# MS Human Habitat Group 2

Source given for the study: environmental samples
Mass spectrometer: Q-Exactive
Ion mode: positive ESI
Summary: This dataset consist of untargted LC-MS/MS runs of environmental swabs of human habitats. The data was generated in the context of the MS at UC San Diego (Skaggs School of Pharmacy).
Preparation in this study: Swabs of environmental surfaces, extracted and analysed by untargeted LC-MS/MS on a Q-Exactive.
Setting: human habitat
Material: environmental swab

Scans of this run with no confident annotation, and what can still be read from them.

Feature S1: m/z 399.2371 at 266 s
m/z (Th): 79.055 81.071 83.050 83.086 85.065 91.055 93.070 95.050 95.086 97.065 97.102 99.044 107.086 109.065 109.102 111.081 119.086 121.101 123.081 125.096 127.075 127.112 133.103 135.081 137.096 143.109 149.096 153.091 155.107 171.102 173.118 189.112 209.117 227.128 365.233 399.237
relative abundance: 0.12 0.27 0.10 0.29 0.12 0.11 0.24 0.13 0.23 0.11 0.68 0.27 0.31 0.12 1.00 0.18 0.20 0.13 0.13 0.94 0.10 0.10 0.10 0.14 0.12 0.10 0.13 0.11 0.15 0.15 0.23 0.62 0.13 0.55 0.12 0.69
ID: Ion C21H35O7+, likely [M+H]+ of C21H34O7; structure open.
Peaks: 79.055 = C6H7+; 81.071 = C6H9+; 83.050 = C5H7O+; 83.086 = C6H11+; 85.065 = C5H9O+; 91.055 = C7H7+; 93.070 = C7H9+; 95.050 = C6H7O+; 95.086 = C7H11+; 97.065 = C6H9O+; 97.102 = C7H13+; 99.044 = C5H7O2+; 107.086 = C8H11+; 109.065 = C7H9O+; 109.102 = C8H13+; 111.081 = C7H11O+; 119.086 = C9H11+; 121.101 = C9H13+; 123.081 = C8H11O+; 125.096 = C8H13O+; 127.075 = C7H11O2+; 127.112 = C8H15O+; 135.081 = C9H11O+; 137.096 = C9H13O+; 149.096 = C10H13O+; 153.091 = C9H13O2+; 155.107 = C9H15O2+; 171.102 = C9H15O3+; 173.118 = C9H17O3+; 189.112 = C9H17O4+; 209.117 = C12H17O3+; 227.128 = C12H19O4+; 399.237 = precursor

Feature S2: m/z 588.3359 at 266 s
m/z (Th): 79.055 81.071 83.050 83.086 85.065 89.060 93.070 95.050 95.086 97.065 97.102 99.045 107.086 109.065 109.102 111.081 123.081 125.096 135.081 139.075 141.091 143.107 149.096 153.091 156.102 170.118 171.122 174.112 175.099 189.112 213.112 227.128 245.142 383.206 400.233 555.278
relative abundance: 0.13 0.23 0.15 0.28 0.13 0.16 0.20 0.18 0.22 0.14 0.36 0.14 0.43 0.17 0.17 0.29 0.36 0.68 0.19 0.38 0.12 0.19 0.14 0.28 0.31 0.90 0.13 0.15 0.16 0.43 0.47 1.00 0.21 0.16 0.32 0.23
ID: Tentative composition C29H50NO11+.
Peaks: 79.055 = C6H7+; 81.071 = C6H9+; 83.050 = C5H7O+; 83.086 = C6H11+; 85.065 = C5H9O+; 89.060 = C4H9O2+; 93.070 = C7H9+; 95.050 = C6H7O+; 95.086 = C7H11+; 97.065 = C6H9O+; 97.102 = C7H13+; 99.045 = C5H7O2+; 107.086 = C8H11+; 109.065 = C7H9O+; 109.102 = C8H13+; 111.081 = C7H11O+; 123.081 = C8H11O+; 125.096 = C8H13O+; 135.081 = C9H11O+; 139.075 = C8H11O2+; 141.091 = C8H13O2+; 143.107 = C8H15O2+; 149.096 = C10H13O+; 153.091 = C9H13O2+; 156.102 = C8H14NO2+; 170.118 = C9H16NO2+; 174.112 = C8H16NO3+; 175.099 = C11H13NO+•; 189.112 = C9H17O4+; 213.112 = C11H17O4+; 227.128 = C12H19O4+; 245.142 = C15H19NO2+•; 383.206 = C20H31O7+; 400.233 = C20H34NO7+

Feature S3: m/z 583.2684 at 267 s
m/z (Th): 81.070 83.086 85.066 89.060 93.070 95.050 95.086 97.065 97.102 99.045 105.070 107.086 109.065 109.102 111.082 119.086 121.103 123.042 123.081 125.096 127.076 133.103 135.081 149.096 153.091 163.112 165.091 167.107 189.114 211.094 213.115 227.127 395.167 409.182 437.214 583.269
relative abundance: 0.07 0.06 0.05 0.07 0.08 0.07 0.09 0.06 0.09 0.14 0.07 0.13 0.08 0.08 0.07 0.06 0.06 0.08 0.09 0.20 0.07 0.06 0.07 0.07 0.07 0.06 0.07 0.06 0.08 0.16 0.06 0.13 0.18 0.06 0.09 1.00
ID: Fragments with one fitting formula: 135.081 C9H11O+, 127.076 C7H11O2+, 125.096 C8H13O+, 123.081 C8H11O+, 119.086 C9H11+, 109.102 C8H13+, 109.065 C7H9O+, 107.086 C8H11+, 105.070 C8H9+, 99.045 C5H7O2+, 97.102 C7H13+, 97.065 C6H9O+, 95.086 C7H11+, 95.050 C6H7O+, 93.070 C7H9+, 89.060 C4H9O2+, 83.086 C6H11+, 81.070 C6H9+.
